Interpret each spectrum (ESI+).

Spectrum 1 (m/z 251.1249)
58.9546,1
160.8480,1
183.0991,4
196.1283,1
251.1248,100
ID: Ion formula probably C12H20NaO4+. Estimated probability 0.88.
Peak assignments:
  183.0991: C8H16NaO3+ loss of C4H4O
  251.1248: C12H20NaO4+ (precursor)

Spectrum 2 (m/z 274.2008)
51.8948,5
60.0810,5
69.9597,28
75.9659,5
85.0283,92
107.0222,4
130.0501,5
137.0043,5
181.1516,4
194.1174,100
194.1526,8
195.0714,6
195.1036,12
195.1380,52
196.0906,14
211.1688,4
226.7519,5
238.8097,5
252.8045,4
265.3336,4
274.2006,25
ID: Ion formula probably C14H28NO4+. Estimated probability 0.74.
Peak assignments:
  60.0810: C3H10N+
  85.0283: C4H5O2+ loss of C10H23NO2
  130.0501: C5H8NO3+ loss of C9H20O
  194.1174: C11H16NO2+ loss of C3H12O2
  195.1380: C12H19O2+ loss of C2H9NO2
  211.1688: C13H23O2+ loss of CH5NO2
  274.2006: C14H28NO4+ (precursor)

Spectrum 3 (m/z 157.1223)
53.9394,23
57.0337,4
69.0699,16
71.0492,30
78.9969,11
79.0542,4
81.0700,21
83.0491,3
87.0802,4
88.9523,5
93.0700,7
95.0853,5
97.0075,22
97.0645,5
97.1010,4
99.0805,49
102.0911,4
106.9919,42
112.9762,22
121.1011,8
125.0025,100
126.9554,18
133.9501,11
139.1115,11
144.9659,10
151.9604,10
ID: Likely formula C9H16O2 ([M+H]+, ion C9H17O2+). Much of the strong signal is not assigned to this ion.

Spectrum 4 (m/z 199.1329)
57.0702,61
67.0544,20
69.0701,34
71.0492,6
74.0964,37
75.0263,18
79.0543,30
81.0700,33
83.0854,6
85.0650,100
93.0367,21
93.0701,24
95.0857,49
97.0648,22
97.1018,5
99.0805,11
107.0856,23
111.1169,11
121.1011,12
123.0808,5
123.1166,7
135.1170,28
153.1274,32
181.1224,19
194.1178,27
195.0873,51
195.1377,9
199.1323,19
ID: Likely formula C11H18O3 ([M+H]+, ion C11H19O3+). Estimated probability 0.76.
Peak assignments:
  57.0702: C4H9+ loss of C7H10O3
  67.0544: C5H7+ loss of C6H12O3
  69.0701: C5H9+ loss of C6H10O3
  71.0492: C4H7O+ loss of C7H12O2
  79.0543: C6H7+ loss of C5H12O3
  81.0700: C6H9+ loss of C5H10O3
  83.0854: C6H11+ loss of C5H8O3
  85.0650: C5H9O+ loss of C6H10O2
  93.0701: C7H9+ loss of C4H10O3
  95.0857: C7H11+ loss of C4H8O3
  97.0648: C6H9O+ loss of C5H10O2
  97.1018: C7H13+ loss of C4H6O3
  99.0805: C6H11O+ loss of C5H8O2
  107.0856: C8H11+ loss of C3H8O3
  111.1169: C8H15+ loss of C3H4O3
  121.1011: C9H13+ loss of C2H6O3
  123.0808: C8H11O+ loss of C3H8O2
  123.1166: C9H15+ loss of C2H4O3
  135.1170: C10H15+ loss of CH2O2 + H2O
  153.1274: C10H17O+ loss of CH2O2
  181.1224: C11H17O2+ loss of H2O
  199.1323: C11H19O3+ (precursor)

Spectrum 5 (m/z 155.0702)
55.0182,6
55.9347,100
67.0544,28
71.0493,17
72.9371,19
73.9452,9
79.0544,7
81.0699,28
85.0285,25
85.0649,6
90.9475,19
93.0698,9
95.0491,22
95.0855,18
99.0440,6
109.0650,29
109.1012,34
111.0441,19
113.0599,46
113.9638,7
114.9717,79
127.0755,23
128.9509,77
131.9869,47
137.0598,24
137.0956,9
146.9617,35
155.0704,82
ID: Ion formula probably C8H11O3+. Much of the strong signal is not assigned to this ion.

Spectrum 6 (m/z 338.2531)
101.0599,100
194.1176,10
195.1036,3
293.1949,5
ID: Ion formula probably C16H36NO6+. Estimated probability 0.69.
Peak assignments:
  101.0599: C5H9O2+
  293.1949: C14H29O6+ loss of C2H7N

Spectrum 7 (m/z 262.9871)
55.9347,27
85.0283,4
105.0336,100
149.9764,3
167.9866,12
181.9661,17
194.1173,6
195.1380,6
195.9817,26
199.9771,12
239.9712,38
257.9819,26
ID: Reads as inorganic or metal-containing ion. Estimated probability 0.80.

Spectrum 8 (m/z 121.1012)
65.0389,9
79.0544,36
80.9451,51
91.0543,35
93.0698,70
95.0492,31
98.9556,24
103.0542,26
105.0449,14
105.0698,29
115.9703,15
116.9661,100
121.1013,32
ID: Ion formula probably C9H13+. This spectrum alone may not be enough to confirm it.

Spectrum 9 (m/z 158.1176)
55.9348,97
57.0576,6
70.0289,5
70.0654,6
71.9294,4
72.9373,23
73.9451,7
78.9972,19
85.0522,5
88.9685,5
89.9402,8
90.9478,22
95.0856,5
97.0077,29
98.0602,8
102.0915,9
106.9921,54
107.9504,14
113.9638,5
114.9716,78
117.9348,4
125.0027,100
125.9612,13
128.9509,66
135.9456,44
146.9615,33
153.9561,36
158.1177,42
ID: Ion formula probably C8H16NO2+. This spectrum alone may not be enough to confirm it. Much of the strong signal is not assigned to this ion.

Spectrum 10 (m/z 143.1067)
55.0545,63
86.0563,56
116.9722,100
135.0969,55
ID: Likely formula C8H14O2 ([M+H]+, ion C8H15O2+). Much of the strong signal is not assigned to this ion.

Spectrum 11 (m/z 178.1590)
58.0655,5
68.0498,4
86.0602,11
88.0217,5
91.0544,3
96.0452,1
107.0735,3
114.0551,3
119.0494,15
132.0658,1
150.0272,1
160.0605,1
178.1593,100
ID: Likely formula C12H19N ([M+H]+, ion C12H20N+).

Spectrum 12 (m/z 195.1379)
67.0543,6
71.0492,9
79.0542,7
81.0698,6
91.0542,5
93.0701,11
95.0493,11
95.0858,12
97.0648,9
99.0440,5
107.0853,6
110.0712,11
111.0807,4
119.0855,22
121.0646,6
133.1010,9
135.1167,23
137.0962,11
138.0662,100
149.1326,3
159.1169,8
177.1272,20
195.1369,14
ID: Composition C12H19O2+; not identified further.

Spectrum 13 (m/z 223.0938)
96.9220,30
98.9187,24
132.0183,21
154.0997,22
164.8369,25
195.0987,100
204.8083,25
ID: Ion formula probably C10H16NaO4+. Estimated probability 0.57.
Peak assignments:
  195.0987: C9H16NaO3+ loss of CO

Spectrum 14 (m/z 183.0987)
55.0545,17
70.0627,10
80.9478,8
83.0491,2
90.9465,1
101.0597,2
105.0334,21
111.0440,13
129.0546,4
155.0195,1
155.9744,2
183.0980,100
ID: Fragments with one fitting formula: 111.0440 C6H7O2+, 101.0597 C5H9O2+, 55.0545 C4H7+. Formula: undetermined. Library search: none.

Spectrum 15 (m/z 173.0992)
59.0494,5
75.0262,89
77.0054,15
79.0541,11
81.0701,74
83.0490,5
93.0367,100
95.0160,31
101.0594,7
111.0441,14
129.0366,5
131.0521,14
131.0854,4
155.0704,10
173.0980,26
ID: Ion formula probably C9H17OS+. Estimated probability 0.53.
Peak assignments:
  59.0494: C3H7O+ loss of C6H10S
  75.0262: C3H7S+ loss of C6H10O
  77.0054: C2H5OS+ loss of C7H12
  79.0541: C6H7+ loss of C3H10OS
  81.0701: C6H9+ loss of C3H8OS
  83.0490: C5H7O+ loss of C4H10S
  93.0367: C3H9OS+ loss of C6H8
  129.0366: C6H9OS+ loss of C3H8
  131.0521: C6H11OS+ loss of C3H6
  173.0980: C9H17OS+ (precursor)

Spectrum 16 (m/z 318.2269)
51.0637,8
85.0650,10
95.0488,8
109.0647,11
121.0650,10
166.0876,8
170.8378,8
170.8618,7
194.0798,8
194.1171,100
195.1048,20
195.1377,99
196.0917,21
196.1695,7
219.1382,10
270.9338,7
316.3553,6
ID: Fragments with one fitting formula: 109.0647 C7H9O+, 85.0650 C5H9O+. Formula: undetermined. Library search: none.

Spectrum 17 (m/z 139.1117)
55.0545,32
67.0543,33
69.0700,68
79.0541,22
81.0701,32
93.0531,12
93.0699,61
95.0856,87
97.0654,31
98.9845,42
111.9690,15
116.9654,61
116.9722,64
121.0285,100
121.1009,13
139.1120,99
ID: Composition C9H15O+; not identified further. Estimated probability 1.00.
Peak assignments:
  55.0545: C4H7+ loss of C5H8O
  67.0543: C5H7+ loss of C4H8O
  69.0700: C5H9+ loss of C4H6O
  79.0541: C6H7+ loss of C3H8O
  81.0701: C6H9+ loss of C3H6O
  93.0699: C7H9+ loss of C2H6O
  95.0856: C7H11+ loss of C2H4O
  97.0654: C6H9O+ loss of C3H6
  121.1009: C9H13+ loss of H2O
  139.1120: C9H15O+ (precursor)
Possible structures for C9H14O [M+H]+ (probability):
  Trans,cis-2,6-Nonadienal, CCC=CCCC=CC=O (16%)
  none of these (84%)

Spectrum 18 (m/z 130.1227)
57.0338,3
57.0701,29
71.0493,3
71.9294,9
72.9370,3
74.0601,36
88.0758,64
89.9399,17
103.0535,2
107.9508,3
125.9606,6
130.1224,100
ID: Tentatively Heptanamide, CCCCCCC(N)=O (C7H15NO, [M+H]+). Likely class: Fatty Acyls. Estimated probability 0.54.
Peak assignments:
  57.0338: C3H5O+ loss of C4H11N
  57.0701: C4H9+ loss of C3H7NO
  71.0493: C4H7O+ loss of C3H9N
  74.0601: C3H8NO+ loss of C4H8
  88.0758: C4H10NO+ loss of C3H6
  130.1224: C7H16NO+ (precursor)
Possible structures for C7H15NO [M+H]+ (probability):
  Heptanamide, CCCCCCC(N)=O (54%)
  none of these (46%)

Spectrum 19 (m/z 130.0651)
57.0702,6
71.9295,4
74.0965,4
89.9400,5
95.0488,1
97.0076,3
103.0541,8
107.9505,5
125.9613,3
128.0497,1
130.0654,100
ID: Ion formula probably C9H8N+. This spectrum alone may not be enough to confirm it.
